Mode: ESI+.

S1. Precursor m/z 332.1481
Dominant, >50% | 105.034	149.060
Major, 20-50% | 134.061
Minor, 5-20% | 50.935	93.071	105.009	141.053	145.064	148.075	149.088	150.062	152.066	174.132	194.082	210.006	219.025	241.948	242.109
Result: Ion formula probably C18H22NO5+. Retention time: 3.9 min.

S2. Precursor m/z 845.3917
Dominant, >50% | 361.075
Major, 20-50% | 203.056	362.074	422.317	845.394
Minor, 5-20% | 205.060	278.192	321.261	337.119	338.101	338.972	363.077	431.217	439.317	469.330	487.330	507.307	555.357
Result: Ion formula probably C42H62NaO16+. Retention time: 5.4 min.
Peaks: 845.394 precursor; 507.307 C30H44NaO5+; 439.317 C27H44NaO3+; 338.101 C16H18O8+•; 203.056 C8H11O6+

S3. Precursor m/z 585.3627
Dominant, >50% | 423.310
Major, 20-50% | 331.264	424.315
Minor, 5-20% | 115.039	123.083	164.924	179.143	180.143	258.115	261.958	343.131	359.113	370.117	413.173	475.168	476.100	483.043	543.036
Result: Ion formula probably C31H53O10+. Retention time: 5.8 min.

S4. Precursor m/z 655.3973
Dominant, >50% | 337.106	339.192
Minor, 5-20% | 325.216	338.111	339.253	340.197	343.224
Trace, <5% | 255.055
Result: Ion formula probably C40H56NaO6+. Retention time: 5.9 min.
Peaks: 343.224 C20H32NaO3+; 339.253 C20H35O4+; 339.192 C20H28NaO3+; 325.216 C22H29O2+

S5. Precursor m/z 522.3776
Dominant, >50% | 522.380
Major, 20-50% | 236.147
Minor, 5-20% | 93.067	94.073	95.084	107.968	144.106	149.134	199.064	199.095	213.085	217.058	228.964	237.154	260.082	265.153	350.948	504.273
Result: Ion formula probably C30H52NO6+. Retention time: 6.1 min.

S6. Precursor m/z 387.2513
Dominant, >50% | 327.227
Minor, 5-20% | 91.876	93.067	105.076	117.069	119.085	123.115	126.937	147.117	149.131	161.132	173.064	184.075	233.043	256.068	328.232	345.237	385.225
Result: Small ions: 161.132 C12H17+, 147.117 C11H15+, 119.085 C9H11+, 117.069 C9H9+. Retention time: 6.2 min.

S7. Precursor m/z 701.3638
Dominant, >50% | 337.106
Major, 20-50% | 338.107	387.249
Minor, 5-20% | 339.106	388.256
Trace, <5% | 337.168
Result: Tentative formulas, best first: C41H48F3N4O3+ (score 0.45, explains 84%). Retention time: 6.2 min.

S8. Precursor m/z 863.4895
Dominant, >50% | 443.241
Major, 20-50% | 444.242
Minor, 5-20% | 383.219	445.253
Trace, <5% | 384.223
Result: Ion formula probably C48H72NaO12+. Retention time: 6.3 min.
Peaks: 445.253 C33H33O+; 383.219 C22H32NaO4+

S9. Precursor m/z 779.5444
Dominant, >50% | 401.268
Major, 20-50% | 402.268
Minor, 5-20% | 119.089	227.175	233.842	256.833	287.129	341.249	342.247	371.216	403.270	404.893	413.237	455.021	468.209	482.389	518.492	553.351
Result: Ion formula probably C46H76NaO8+. Retention time: 6.5 min.
Peaks: 341.249 C23H33O2+; 287.129 C17H19O4+

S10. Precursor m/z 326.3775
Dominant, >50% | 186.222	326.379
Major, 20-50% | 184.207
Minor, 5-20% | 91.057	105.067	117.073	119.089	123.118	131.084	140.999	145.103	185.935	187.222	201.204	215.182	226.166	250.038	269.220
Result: Tentatively Didecyl-dimethylammonium, CCCCCCCCCC[N+](C)(C)CCCCCCCCCC or a related isomer (C22H48N, [M]+). Retention time: 6.7 min.

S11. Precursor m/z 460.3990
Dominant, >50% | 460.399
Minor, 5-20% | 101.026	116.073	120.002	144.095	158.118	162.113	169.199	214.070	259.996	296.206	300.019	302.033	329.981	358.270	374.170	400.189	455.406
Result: Ion formula probably C26H54NO5+. Retention time: 7.0 min.

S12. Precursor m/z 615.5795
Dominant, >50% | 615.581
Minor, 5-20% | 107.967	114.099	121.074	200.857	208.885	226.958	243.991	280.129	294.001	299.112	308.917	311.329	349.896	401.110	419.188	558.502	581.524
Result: Ion formula probably C38H76N2NaO2+. This ion alone may not settle the call. Retention time: 10.6 min.

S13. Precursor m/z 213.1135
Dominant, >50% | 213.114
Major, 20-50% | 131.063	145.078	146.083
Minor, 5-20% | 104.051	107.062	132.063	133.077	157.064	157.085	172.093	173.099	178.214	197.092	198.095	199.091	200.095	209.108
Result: Ion formula probably C12H13N4+. A better scan would help confirm this. Some main peaks are unassigned, so the spectrum may be mixed. Retention time: 13.1 min.

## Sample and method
Study organism: Porites
Instrument: maXis
This injection: method: maXis QTOF
Title: Coral Interface Metabolomics
